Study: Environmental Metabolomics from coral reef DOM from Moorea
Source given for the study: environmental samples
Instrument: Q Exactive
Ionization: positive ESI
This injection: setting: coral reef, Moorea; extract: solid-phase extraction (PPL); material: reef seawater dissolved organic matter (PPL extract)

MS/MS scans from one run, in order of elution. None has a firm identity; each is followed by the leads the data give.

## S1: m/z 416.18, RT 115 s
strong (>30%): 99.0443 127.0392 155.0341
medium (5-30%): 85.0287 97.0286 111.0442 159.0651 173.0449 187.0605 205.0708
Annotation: Low-mass fragments fit 173.0449 C7H9O5+, 155.0341 C7H7O4+, 127.0392 C6H7O3+, 111.0442 C6H7O2+, 99.0443 C5H7O2+, 97.0286 C5H5O2+, 85.0287 C4H5O2+.

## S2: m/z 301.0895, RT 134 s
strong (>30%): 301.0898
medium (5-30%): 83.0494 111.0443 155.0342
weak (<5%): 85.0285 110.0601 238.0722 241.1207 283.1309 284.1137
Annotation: Low-mass fragments fit 111.0443 C6H7O2+, 110.0601 C6H8NO+, 85.0285 C4H5O2+, 83.0494 C5H7O+.

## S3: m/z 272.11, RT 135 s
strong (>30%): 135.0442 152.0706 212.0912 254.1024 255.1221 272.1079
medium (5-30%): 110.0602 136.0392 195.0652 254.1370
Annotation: Low-mass fragments fit 110.0602 C6H8NO+.

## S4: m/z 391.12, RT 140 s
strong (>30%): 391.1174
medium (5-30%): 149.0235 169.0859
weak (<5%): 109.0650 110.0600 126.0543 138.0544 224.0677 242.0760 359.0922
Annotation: Low-mass fragments fit 110.0600 C6H8NO+, 109.0650 C7H9O+.

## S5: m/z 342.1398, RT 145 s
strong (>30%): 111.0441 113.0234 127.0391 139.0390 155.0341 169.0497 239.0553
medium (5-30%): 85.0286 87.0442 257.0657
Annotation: Low-mass fragments fit 139.0390 C7H7O3+, 127.0391 C6H7O3+, 113.0234 C5H5O3+, 111.0441 C6H7O2+, 87.0442 C4H7O2+, 85.0286 C4H5O2+.

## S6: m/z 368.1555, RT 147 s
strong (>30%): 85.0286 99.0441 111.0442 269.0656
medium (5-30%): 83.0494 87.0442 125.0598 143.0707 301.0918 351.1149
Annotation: Low-mass fragments fit 143.0707 C7H11O3+, 125.0598 C7H9O2+, 111.0442 C6H7O2+, 99.0441 C5H7O2+, 87.0442 C4H7O2+, 85.0286 C4H5O2+, 83.0494 C5H7O+.

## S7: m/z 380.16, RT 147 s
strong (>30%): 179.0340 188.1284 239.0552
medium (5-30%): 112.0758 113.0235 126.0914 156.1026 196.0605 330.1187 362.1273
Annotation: Low-mass fragments fit 156.1026 C8H14NO2+, 126.0914 C7H12NO+, 113.0235 C5H5O3+, 112.0758 C6H10NO+.

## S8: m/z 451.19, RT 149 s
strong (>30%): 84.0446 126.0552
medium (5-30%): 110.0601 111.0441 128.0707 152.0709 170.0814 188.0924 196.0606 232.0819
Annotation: Low-mass fragments fit 170.0814 C8H12NO3+, 152.0709 C8H10NO2+, 128.0707 C6H10NO2+, 126.0552 C6H8NO2+, 111.0441 C6H7O2+, 110.0601 C6H8NO+, 84.0446 C4H6NO+. Possible markers: 84.0446 (glutamate or glutamine fragment).

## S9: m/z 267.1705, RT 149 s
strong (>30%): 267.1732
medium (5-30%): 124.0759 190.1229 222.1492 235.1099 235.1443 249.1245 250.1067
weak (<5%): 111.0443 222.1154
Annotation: Low-mass fragments fit 124.0759 C7H10NO+, 111.0443 C6H7O2+.

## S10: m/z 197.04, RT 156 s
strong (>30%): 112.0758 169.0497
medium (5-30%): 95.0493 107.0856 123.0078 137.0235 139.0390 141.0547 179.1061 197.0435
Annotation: Low-mass fragments fit 95.0493 C6H7O+.

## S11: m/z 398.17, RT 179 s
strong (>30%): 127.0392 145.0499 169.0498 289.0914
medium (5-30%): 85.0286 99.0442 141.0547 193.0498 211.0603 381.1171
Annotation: Low-mass fragments fit 169.0498 C8H9O4+, 145.0499 C6H9O4+, 141.0547 C7H9O3+, 127.0392 C6H7O3+, 99.0442 C5H7O2+, 85.0286 C4H5O2+.

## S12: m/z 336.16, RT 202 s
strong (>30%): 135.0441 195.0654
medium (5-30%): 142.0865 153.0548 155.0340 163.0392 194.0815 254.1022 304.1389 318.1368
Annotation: Low-mass fragments fit 153.0548 C8H9O3+, 142.0865 C7H12NO2+.

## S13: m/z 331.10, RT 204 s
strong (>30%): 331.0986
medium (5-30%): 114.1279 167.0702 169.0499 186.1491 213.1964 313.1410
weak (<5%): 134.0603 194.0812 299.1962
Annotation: Low-mass fragments fit 169.0499 C8H9O4+, 114.1279 C7H16N+.

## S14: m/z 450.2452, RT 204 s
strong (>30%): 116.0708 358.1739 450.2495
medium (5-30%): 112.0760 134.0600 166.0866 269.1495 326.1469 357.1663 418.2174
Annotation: Low-mass fragments fit 166.0866 C9H12NO2+, 116.0708 C5H10NO2+, 112.0760 C6H10NO+.

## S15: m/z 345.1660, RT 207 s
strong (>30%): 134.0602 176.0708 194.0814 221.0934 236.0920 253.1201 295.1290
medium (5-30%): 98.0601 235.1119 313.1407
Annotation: Low-mass fragments fit 98.0601 C5H8NO+.

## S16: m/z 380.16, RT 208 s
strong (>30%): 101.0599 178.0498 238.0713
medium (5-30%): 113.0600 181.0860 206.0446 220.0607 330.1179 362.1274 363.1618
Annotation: Low-mass fragments fit 113.0600 C6H9O2+, 101.0599 C5H9O2+.

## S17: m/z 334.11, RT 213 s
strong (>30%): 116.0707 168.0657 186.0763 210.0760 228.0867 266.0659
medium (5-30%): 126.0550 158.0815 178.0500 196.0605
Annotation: Low-mass fragments fit 168.0657 C8H10NO3+, 158.0815 C7H12NO3+, 126.0550 C6H8NO2+, 116.0707 C5H10NO2+.

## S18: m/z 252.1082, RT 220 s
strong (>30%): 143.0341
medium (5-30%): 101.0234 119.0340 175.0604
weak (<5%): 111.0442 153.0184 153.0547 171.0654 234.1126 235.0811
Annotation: Low-mass fragments fit 119.0340 C4H7O4+, 101.0234 C4H5O3+.

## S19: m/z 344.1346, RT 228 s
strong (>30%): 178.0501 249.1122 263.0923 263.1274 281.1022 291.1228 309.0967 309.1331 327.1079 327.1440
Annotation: No annotation.

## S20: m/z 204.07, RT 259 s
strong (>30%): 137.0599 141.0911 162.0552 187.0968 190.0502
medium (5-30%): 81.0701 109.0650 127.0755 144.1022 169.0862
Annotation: Low-mass fragments fit 144.1022 C7H14NO2+, 141.0911 C8H13O2+, 127.0755 C7H11O2+, 109.0650 C7H9O+, 81.0701 C6H9+.

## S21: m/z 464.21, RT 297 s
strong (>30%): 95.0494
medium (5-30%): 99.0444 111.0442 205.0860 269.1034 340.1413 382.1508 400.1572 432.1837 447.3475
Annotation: Low-mass fragments fit 111.0442 C6H7O2+, 99.0444 C5H7O2+, 95.0494 C6H7O+.

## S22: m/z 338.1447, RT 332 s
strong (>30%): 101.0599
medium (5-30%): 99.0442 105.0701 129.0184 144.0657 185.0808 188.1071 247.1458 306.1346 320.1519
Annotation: Low-mass fragments fit 144.0657 C6H10NO3+, 129.0184 C5H5O4+, 105.0701 C8H9+, 101.0599 C5H9O2+, 99.0442 C5H7O2+.

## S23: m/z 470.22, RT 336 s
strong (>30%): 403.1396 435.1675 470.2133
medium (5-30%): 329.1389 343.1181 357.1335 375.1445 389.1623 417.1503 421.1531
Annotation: Unknown.

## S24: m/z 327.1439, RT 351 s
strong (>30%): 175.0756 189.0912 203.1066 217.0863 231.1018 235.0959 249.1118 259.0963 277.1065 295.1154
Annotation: No annotation.

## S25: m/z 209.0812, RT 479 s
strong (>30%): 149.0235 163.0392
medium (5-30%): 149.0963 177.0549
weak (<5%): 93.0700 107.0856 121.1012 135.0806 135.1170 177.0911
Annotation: Low-mass fragments fit 149.0963 C10H13O+.

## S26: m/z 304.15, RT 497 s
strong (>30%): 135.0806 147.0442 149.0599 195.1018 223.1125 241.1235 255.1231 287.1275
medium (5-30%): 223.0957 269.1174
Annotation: No annotation.

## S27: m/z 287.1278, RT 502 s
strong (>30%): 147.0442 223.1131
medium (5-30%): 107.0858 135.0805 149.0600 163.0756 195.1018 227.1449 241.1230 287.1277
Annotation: Low-mass fragments fit 135.0805 C9H11O+, 107.0858 C8H11+.

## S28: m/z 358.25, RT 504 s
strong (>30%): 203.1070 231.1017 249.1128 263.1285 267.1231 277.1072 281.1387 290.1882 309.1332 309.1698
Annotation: Not annotated.

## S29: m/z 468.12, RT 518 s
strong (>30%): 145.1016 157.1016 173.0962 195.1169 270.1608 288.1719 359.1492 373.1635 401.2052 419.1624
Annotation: Low-mass fragments fit 157.1016 C12H13+, 145.1016 C11H13+.

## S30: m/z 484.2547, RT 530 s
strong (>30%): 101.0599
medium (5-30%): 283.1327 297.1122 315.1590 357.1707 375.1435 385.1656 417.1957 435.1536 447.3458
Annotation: Low-mass fragments fit 101.0599 C5H9O2+.

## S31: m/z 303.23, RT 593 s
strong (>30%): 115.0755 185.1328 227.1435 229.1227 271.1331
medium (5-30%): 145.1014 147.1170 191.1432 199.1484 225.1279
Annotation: Low-mass fragments fit 115.0755 C6H11O2+.

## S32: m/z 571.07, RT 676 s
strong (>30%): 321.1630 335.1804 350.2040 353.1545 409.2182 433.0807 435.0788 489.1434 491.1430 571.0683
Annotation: Unassigned.

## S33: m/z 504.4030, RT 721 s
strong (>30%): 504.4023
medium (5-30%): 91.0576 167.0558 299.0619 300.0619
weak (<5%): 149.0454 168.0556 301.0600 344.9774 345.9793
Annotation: Likely siloxane background ion.

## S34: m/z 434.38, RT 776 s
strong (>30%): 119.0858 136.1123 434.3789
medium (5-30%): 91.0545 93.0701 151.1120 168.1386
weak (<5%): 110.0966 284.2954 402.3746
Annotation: Low-mass fragments fit 168.1386 C10H18NO+, 151.1120 C10H15O+, 136.1123 C9H14N+, 119.0858 C9H11+, 110.0966 C7H12N+, 93.0701 C7H9+, 91.0545 C7H7+. Possible markers: 91.0545 (benzyl or tropylium).
